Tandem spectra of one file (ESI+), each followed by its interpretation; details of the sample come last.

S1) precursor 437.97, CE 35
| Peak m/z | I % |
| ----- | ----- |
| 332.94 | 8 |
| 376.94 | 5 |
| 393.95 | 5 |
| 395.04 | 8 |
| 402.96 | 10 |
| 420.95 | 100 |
Reads as inorganic or metal-containing ion. Observed at 538 s.

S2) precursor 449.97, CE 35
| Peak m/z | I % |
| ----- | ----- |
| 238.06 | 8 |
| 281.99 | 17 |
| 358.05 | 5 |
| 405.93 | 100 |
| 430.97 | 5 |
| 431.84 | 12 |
Reads as inorganic or metal-containing ion. Observed at 620 s.

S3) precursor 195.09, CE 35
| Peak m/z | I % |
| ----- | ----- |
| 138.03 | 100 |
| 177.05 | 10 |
Ion formula probably C8H11N4O2+. This scan alone may not settle the call. Observed at 585 s.

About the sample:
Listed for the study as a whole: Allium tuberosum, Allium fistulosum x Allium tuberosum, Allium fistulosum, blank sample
MS platform: LTQ-FT (Thermo Fisher Scientific)
Sample metadata: organism: Allium tuberosum; tissue: leaf; cultivar: Kinumidori
Dataset: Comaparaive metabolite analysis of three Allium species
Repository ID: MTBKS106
